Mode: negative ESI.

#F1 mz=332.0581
115.0404(999) C5H7O3-
129.0616(999)
180.0293(999)
61.9839(500)
80.9199(500)
121.9471(500) C2HClNOS-
268.0977(500) C11H15ClN5O- (O2S lost)
Assignment: [M+Cl]- of C11H15N5O3S; probably 5'-methylthioadenosine, CSCC1OC(n2cnc3c(N)ncnc32)C(O)C1O or a near isomer. Another ion of the same compound would help confirm this. (p = 0.73). RT = 1.5 min

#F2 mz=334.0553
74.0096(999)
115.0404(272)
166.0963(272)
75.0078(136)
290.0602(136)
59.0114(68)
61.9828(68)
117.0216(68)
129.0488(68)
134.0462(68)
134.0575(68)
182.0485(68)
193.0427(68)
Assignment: By mass alone: 115.0404 C5H7O3-, 75.0078 C2H3O3-. RT = 1.5 min

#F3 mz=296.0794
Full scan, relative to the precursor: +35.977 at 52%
134.0463(999) C5H4N5-
107.0359(63) C4H3N4-
129.0569(60)
235.9933(22)
92.0246(21)
Assignment: Tentatively 5'-methylthioadenosine, CSCC1OC(n2cnc3c(N)ncnc32)C(O)C1O (C11H15N5O3S, [M-H]-). (p = 0.52). RT = 1.5 min.
Candidates for C11H15N5O3S [M-H]-, with the chance of each: 5'-methylthioadenosine, CSCC1OC(n2cnc3c(N)ncnc32)C(O)C1O 52% | none of these 48%

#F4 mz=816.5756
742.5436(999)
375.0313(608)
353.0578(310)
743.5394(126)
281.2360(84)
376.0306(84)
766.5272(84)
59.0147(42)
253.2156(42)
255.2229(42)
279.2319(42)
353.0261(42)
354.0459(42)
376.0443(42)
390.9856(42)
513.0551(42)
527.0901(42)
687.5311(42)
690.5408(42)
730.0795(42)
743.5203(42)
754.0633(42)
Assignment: The ion is C44H83NO10P-. RT = 1.5 min

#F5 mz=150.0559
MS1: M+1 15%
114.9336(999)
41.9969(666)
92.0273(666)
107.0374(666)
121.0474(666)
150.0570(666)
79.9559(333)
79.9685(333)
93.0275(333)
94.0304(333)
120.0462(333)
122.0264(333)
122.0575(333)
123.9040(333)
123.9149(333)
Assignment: Ion C8H8NO2-, likely [M-H]- of C8H9NO2; structure open. Some main peaks are unassigned, so the spectrum may be mixed. RT = 1.5 min

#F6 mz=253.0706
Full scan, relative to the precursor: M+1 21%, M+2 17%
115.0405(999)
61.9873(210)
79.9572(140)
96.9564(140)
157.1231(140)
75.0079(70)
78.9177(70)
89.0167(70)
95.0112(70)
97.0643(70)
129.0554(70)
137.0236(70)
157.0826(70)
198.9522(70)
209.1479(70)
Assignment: By mass alone: 115.0405 C5H7O3-, 75.0079 C2H3O3-. RT = 1.5 min

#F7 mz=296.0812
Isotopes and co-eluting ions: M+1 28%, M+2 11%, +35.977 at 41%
134.0462(999) C5H4N5-
107.0343(42)
Assignment: Tentatively 5'-methylthioadenosine, CSCC1OC(n2cnc3c(N)ncnc32)C(O)C1O (C11H15N5O3S, [M-H]-). (p = 0.52). RT = 1.6 min.
Candidates for C11H15N5O3S [M-H]-, with the chance of each: 5'-methylthioadenosine, CSCC1OC(n2cnc3c(N)ncnc32)C(O)C1O 52% | none of these 48%

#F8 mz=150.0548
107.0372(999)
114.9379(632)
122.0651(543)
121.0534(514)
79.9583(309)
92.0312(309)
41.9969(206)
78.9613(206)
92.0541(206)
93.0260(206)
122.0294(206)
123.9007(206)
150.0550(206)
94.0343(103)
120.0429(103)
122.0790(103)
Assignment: Ion C8H8NO2-, likely [M-H]- of C8H9NO2; structure open. Some main peaks are unassigned, so the spectrum may be mixed. RT = 1.6 min

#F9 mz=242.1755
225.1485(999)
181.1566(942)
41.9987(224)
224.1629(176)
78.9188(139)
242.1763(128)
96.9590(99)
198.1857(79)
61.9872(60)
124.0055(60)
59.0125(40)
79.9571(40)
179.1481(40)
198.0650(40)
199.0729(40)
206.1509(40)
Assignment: The ion is C13H24NO3-. A better scan would help confirm this. RT = 1.6 min

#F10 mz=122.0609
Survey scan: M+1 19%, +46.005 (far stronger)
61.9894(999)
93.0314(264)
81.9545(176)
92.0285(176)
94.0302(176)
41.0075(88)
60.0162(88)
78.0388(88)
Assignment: Best ion formula, uncertain: C7H8NO-. Some main peaks are unassigned, so the spectrum may be mixed. RT = 1.6 min

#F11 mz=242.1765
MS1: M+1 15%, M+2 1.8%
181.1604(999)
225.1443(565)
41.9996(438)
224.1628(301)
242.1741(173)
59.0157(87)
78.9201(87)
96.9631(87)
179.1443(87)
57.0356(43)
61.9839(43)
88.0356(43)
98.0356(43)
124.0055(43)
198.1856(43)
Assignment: Ion C13H24NO3-, likely [M-H]- of C13H25NO3; structure open. RT = 1.6 min

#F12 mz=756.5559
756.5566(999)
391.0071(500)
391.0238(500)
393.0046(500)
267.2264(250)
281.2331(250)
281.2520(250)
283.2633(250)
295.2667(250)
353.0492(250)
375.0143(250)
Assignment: Best ion formula, uncertain: C42H79NO8P-. The spectrum may be mixed. RT = 1.6 min

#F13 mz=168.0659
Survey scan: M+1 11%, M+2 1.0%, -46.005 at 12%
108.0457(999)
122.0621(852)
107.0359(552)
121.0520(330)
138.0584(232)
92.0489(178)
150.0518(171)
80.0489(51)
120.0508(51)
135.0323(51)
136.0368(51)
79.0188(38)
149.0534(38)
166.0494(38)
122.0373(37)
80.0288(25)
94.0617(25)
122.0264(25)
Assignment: Best ion formula, uncertain: C8H10NO3-. Another ion of the same compound would help confirm this. RT = 1.6 min

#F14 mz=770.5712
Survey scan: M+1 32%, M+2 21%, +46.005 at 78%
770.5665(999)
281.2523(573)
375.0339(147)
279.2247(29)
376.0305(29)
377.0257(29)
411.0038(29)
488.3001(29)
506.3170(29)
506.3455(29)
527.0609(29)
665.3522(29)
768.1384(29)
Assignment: The ion is C43H81NO8P-. RT = 1.6 min

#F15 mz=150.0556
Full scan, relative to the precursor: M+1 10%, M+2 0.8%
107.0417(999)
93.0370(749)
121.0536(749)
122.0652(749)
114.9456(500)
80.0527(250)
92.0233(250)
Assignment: Best ion formula, uncertain: C8H8NO2-. Some main peaks are unassigned, so the spectrum may be mixed. RT = 1.7 min

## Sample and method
Organism: Homo sapiens
Mass spectrometer: ABI Sciex 6600 TripleTOF
Material: Cultured cells
Strain: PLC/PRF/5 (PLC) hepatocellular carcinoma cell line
Genotype: circLARP2 knockout
Sample: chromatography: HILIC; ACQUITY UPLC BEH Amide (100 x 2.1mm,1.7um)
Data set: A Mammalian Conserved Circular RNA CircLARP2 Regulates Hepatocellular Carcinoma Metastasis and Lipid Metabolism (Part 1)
